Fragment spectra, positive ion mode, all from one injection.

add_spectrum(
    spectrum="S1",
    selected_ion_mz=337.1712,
    peaks=[(57.0706, 59, "C4H9+"), (69.0705, 84, "C5H9+"), (81.0704, 59, "C6H9+"), (83.0860, 100, "C6H11+"), (95.0859, 69, "C7H11+"), (97.1015, 100, "C7H13+"), (109.1014, 51, "C8H13+"), (135.1167, 56, "C10H15+"), (303.3043, 51), (321.3147, 52)]
)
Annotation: Tentative composition C12H25N4O7+. This spectrum alone may not be enough to confirm it. Retention time: 12.7 min. Collision energy 35.

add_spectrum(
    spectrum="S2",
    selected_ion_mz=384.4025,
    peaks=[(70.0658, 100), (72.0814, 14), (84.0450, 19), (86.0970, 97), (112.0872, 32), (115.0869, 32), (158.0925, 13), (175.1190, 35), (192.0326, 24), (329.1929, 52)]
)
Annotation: By mass alone: 158.0925 C6H12N3O2+, 115.0869 C5H11N2O+, 112.0872 C5H10N3+, 86.0970 C5H12N+, 84.0450 C4H6NO+, 72.0814 C4H10N+, 70.0658 C4H8N+. The spectrum may be mixed. Retention time: 12.8 min. Collision energy 35.

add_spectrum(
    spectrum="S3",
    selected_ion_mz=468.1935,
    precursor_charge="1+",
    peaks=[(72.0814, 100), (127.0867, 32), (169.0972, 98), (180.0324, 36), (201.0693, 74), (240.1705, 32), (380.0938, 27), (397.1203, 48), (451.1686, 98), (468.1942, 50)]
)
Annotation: Neutral losses: NH3 to 451.1686. By mass alone: 127.0867 C6H11N2O+, 72.0814 C4H10N+. Retention time: 12.7 min. Collision energy 35.

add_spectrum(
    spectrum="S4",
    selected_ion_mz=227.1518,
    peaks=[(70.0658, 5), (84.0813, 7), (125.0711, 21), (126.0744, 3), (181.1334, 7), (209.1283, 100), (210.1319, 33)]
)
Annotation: By mass alone: 125.0711 C6H9N2O+, 84.0813 C5H10N+. The spectrum may be mixed. Retention time: 12.5 min. Collision energy 35.

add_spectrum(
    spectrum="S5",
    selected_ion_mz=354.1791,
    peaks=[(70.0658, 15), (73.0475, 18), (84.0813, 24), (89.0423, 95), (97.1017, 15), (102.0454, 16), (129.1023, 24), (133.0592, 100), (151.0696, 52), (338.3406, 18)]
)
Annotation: By mass alone: 129.1023 C6H13N2O+, 97.1017 C7H13+, 84.0813 C5H10N+, 70.0658 C4H8N+. Retention time: 12.4 min. Collision energy 35.

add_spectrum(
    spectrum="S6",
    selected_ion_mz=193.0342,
    peaks=[(68.9977, 6, "C3HO2+"), (72.0815, 40), (111.0080, 13, "C5H3O3+"), (123.0113, 24), (129.0184, 100, "C5H5O4+"), (135.0441, 8), (139.0026, 47), (147.0289, 5, "C5H7O5+"), (157.0133, 32, "C6H5O5+"), (176.9614, 5)]
)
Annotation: [M+H]+ of C6H8O7, probably Citric acid, O=C(O)CC(O)(CC(=O)O)C(=O)O. Retention time: 12.8 min. Collision energy 35.
Chance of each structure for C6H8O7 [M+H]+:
- Citric acid, O=C(O)CC(O)(CC(=O)O)C(=O)O, p=72%
- 2-(dioxiran-3-ylmethyl)-2-hydroxybutanedioic acid, O=C(O)CC(O)(CC1OO1)C(=O)O, p=12%
- 2-[(3R)-3,5,5-trihydroxy-2-oxooxolan-3-yl]acetic acid, O=C(O)CC1(O)CC(O)(O)OC1=O, p=4%
- not listed, p=12%

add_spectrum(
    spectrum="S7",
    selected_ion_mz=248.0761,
    peaks=[(84.0450, 58, "C4H6NO+"), (101.0238, 45, "C4H5O3+"), (102.0554, 59, "C4H8NO2+"), (130.0499, 94, "C5H8NO3+"), (138.0550, 100, "C7H8NO2+"), (148.0604, 25, "C5H10NO4+"), (166.0499, 47, "C8H8NO3+"), (184.0604, 25, "C8H10NO4+"), (225.0429, 21), (230.0657, 13, "C9H12NO6+")]
)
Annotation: Tentatively N(2)-Succinylglutamate, O=C(O)CCC(=O)NC(CCC(=O)O)C(=O)O (C9H13NO7, [M+H]+). Likely class: Carboxylic acids and derivatives. Retention time: 12.4 min. Collision energy 35.
Chance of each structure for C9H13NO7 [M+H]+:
- N(2)-Succinylglutamate, O=C(O)CCC(=O)NC(CCC(=O)O)C(=O)O, p=62%
- not listed, p=38%

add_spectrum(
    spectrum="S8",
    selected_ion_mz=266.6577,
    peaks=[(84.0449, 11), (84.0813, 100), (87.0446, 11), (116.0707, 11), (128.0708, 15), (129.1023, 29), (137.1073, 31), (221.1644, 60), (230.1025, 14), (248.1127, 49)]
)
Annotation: Unassigned. The spectrum may be mixed. Retention time: 12.5 min. Collision energy 35.

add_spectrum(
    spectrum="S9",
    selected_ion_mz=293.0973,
    peaks=[(70.0659, 8, "C4H8N+"), (84.0812, 11, "C5H10N+"), (86.0605, 10, "C4H8NO+"), (88.0399, 9, "C3H6NO2+"), (102.0550, 7, "C4H8NO2+"), (114.0552, 8, "C5H8NO2+"), (130.0500, 18, "C5H8NO3+"), (132.0656, 71, "C5H10NO3+"), (160.0604, 100, "C6H10NO4+ from *CCN(CC(=O)O)CC(=O)O"), (184.0607, 7, "C8H10NO4+")]
)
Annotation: [M+H]+ of C10H16N2O8, probably EDTA, O=C(O)CN(CCN(CC(=O)O)CC(=O)O)CC(=O)O. Retention time: 12.4 min. Collision energy 35.
Chance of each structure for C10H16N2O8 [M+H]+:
- EDTA, O=C(O)CN(CCN(CC(=O)O)CC(=O)O)CC(=O)O, p=89%
- not listed, p=11%

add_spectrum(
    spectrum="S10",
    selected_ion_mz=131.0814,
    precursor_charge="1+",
    peaks=[(56.0503, 5, "C3H6N+"), (60.0451, 31, "C2H6NO+"), (70.0658, 6, "C4H8N+"), (71.0611, 4, "C3H7N2+"), (83.0609, 6, "C4H7N2+"), (84.0449, 8, "C4H6NO+"), (86.0969, 8), (88.1125, 19), (101.0712, 6, "C4H9N2O+"), (131.0815, 100, "C5H11N2O2+ precursor")]
)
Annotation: Tentative composition C5H11N2O2+. Retention time: 12.3 min. Collision energy 35.

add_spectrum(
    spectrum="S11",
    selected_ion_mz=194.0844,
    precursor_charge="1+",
    peaks=[(71.0736, 4), (72.0814, 53, "C4H10N+"), (123.0112, 28, "C3H7O3S+"), (129.0184, 15), (135.0441, 11), (139.0026, 7), (147.0806, 4), (157.0129, 4), (176.9617, 4), (194.0845, 100, "C7H16NO3S+ precursor")]
)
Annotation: Tentative composition C7H16NO3S+. Retention time: 12.8 min. Collision energy 35.

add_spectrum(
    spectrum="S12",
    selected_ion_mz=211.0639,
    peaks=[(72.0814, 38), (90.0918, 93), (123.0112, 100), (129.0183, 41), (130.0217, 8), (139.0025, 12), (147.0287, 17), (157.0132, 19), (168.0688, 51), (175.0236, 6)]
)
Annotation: Ion formula C6H12NO7+; adduct and structure open. Likely class: Carboxylic acids and derivatives. The selected precursor is its M+1 isotope peak. Retention time: 12.7 min. Collision energy 35.

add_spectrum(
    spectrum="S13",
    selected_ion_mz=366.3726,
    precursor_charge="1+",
    peaks=[(69.0705, 85, "C5H9+"), (70.0658, 65, "C4H8N+"), (83.0861, 76, "C6H11+"), (84.0813, 59, "C5H10N+"), (95.0859, 67, "C7H11+"), (97.1016, 70, "C7H13+"), (121.1013, 46, "C9H13+"), (304.8744, 93), (331.3355, 49, "C24H43+"), (366.3724, 100, "C24H48NO+ precursor")]
)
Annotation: Ion formula C24H48NO+; adduct and structure open. This scan alone may not settle the call. Retention time: 12.3 min. Collision energy 35.

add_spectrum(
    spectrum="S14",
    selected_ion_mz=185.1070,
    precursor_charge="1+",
    peaks=[(68.0338, 2), (76.9718, 2), (86.0969, 9), (105.0702, 100, "C8H9+"), (111.8770, 2), (124.9999, 7), (150.9788, 7), (168.9897, 3), (185.1074, 10, "C12H13N2+ precursor")]
)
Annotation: C12H13N2+; most likely C12H13N2 as [M]+. No structure assigned. Retention time: 12.5 min. Collision energy 35.
Chance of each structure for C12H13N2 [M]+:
- 1-[(3-methylphenyl)methyl]pyrazin-1-ium, Cc1cccc(C[n+]2ccncc2)c1, p=43%
- 1-[(4-methylphenyl)methyl]pyrazin-1-ium, Cc1ccc(C[n+]2ccncc2)cc1, p=11%
- not listed, p=46%

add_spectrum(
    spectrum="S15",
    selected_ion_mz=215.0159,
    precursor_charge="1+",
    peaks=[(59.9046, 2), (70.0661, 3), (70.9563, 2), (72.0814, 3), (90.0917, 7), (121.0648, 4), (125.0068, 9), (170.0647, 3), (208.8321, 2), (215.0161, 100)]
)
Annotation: Unassigned. Retention time: 12.8 min. Collision energy 35.

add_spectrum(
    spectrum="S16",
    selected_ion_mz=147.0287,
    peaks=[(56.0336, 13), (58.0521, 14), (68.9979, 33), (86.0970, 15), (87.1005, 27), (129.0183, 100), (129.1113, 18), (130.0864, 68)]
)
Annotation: Neutral losses: H2O to 129.0183. Retention time: 12.8 min. Collision energy 35.

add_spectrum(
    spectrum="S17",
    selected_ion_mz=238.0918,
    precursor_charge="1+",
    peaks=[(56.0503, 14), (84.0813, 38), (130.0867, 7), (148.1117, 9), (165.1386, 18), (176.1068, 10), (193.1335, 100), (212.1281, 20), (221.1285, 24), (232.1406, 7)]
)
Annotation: By mass alone: 130.0867 C6H12NO2+, 84.0813 C5H10N+. Retention time: 12.8 min. Collision energy 35.

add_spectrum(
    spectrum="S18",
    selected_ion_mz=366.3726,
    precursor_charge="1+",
    peaks=[(57.0706, 30, "C4H9+"), (69.0706, 49, "C5H9+"), (70.0658, 35, "C4H8N+"), (83.0860, 72, "C6H11+"), (84.0450, 35, "C4H6NO+"), (95.0860, 39, "C7H11+"), (178.0722, 100), (304.8780, 27), (349.3467, 31, "C24H45O+"), (366.3723, 57, "C24H48NO+ precursor")]
)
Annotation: Tentative composition C24H48NO+. Retention time: 12.8 min. Collision energy 35.

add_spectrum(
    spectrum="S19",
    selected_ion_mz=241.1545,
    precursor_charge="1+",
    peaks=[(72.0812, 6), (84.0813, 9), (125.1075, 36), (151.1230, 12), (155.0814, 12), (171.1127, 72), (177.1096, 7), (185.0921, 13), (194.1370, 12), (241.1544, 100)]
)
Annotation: Neutral losses: C4H8 to 185.0921. By mass alone: 151.1230 C9H15N2+, 125.1075 C7H13N2+, 84.0813 C5H10N+, 72.0812 C4H10N+. Retention time: 12.8 min. Collision energy 35.

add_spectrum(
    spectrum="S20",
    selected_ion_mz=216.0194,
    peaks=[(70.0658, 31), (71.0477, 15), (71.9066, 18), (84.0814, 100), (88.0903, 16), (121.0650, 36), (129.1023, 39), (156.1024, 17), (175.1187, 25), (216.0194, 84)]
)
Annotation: No annotation. Retention time: 12.8 min. Collision energy 35.

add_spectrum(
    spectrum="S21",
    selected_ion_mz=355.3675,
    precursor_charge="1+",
    peaks=[(69.0706, 49, "C5H9+"), (81.0704, 26, "C6H9+"), (83.0861, 48, "C6H11+"), (95.0858, 26, "C7H11+"), (97.1017, 52, "C7H13+"), (109.1013, 27, "C8H13+"), (135.1167, 27, "C10H15+"), (303.3038, 36), (321.3143, 51), (338.3412, 100, "C22H44NO+")]
)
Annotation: Tentatively the lipid FA 22:1 amide (C22H43NO, [M+NH4]+). Retention time: 12.5 min. Collision energy 35.

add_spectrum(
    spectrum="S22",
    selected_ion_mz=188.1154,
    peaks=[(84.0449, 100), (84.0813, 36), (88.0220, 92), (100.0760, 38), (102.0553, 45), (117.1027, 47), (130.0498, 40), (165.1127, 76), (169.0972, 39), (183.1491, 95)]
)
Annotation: By mass alone: 130.0498 C5H8NO3+, 117.1027 C5H13N2O+, 84.0813 C5H10N+. Retention time: 12.8 min. Collision energy 35.

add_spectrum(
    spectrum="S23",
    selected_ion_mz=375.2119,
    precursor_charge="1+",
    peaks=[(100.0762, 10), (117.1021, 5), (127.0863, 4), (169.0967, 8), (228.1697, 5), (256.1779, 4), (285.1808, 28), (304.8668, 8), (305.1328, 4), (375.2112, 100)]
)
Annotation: By mass alone: 117.1021 C5H13N2O+, 100.0762 C5H10NO+. Ranked ion formulas (unconfirmed): C17H31N2O7+ (score 0.30, explains 54%). Retention time: 12.7 min. Collision energy 35.

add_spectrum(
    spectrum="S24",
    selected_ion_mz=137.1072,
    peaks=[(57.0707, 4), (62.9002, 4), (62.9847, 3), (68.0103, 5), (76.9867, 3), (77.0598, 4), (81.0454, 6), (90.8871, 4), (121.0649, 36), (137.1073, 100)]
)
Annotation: Ion formula C8H13N2+; adduct and structure open. This scan alone may not settle the call. Retention time: 12.8 min. Collision energy 35.

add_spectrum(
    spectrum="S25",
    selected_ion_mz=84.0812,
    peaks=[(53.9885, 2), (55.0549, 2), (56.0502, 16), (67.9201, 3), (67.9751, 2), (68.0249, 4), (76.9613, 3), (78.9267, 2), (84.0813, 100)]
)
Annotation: Neutral losses: C2H4 to 56.0502. By mass alone: 56.0502 C3H6N+, 55.0549 C4H7+. Retention time: 12.2 min. Collision energy 35.

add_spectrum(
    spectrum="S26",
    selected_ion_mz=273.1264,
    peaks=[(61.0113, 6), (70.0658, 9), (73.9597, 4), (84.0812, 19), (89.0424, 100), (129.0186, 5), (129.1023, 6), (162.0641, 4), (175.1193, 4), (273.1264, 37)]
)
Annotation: Ranked ion formulas (unconfirmed): C12H21N2O3S+ (score 0.68, explains 65%). The first would be C12H20N2O3S as [M+H]+. Assuming C12H21N2O3S+: peaks explained: 129.1023 C6H13N2O+, 89.0424 C4H9S+, 84.0812 C5H10N+, 70.0658 C4H8N+, 61.0113 C2H5S+. Retention time: 12.6 min. Collision energy 35.

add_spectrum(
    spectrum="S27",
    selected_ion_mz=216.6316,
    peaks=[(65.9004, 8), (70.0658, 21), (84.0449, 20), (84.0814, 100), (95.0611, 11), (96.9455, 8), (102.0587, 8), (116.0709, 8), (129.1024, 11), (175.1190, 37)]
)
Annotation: No annotation. Retention time: 12.4 min. Collision energy 35.

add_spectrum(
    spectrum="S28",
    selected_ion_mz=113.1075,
    peaks=[(68.0501, 18, "C4H6N+"), (69.0706, 21, "C5H9+"), (70.0658, 65, "C4H8N+"), (71.0809, 14), (77.0023, 14), (79.0548, 38), (95.0608, 52), (96.0812, 100, "C6H10N+"), (106.9652, 16), (113.1077, 59, "C6H13N2+ precursor")]
)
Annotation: C6H13N2+; most likely C6H12N2 as [M+H]+. No structure assigned. Retention time: 12.6 min. Collision energy 35.

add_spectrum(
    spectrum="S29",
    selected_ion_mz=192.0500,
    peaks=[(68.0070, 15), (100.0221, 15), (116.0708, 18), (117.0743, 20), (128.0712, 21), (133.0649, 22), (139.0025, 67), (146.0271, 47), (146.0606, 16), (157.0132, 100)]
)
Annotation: [M+NH4]+ of C6H6O6, probably Aconitic acid, O=C(O)C=C(CC(=O)O)C(=O)O. Retention time: 12.4 min. Collision energy 35.

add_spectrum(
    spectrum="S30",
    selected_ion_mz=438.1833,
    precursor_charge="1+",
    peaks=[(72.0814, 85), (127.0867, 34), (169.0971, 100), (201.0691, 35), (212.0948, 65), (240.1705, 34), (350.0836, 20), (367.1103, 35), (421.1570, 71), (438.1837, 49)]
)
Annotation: By mass alone: 127.0867 C6H11N2O+, 72.0814 C4H10N+. Ranked ion formulas (unconfirmed): C16H32N5O5S2+ (score 0.30, explains 97%). Retention time: 12.7 min. Collision energy 35.

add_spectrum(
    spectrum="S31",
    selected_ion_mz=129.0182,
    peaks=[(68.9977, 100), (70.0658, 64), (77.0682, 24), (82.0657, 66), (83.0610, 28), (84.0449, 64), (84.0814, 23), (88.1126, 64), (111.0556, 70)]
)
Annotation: Neutral losses: C2H4O2 to 68.9977. Retention time: 12.8 min. Collision energy 35.

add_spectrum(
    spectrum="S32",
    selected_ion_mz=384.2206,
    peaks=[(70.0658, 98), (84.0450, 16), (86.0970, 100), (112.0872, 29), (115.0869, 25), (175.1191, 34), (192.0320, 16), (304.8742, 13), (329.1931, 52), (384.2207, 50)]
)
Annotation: By mass alone: 115.0869 C5H11N2O+, 112.0872 C5H10N3+, 86.0970 C5H12N+, 84.0450 C4H6NO+, 70.0658 C4H8N+. The spectrum may be mixed. Retention time: 12.8 min. Collision energy 35.

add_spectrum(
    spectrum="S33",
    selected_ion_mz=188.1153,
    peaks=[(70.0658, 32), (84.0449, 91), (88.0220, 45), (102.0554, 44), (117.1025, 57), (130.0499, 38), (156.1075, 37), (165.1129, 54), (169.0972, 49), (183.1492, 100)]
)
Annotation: By mass alone: 130.0499 C5H8NO3+, 117.1025 C5H13N2O+, 70.0658 C4H8N+. Retention time: 12.4 min. Collision energy 35.

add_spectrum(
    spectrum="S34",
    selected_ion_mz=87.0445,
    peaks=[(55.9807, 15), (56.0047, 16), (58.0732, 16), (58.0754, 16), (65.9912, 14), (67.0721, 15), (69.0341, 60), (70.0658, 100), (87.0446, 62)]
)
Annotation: Neutral losses: H2O to 69.0341. By mass alone: 69.0341 C4H5O+. Retention time: 12.6 min. Collision energy 35.

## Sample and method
Organism: Bacteroides fragilis
Instrument: Thermo Q-Exactive HF
This injection: treatment: 13C-labelled inulin tracer; time: 24 h; material: microbial cells; strain: ATCC 25285; method: HILIC-HRMS; sample source: Bacteroides fragilis cells
Project: Investigation of polyamine biosynthesis and metabolism in gut microbiome by stale isotope resolved metabolomics
Accession: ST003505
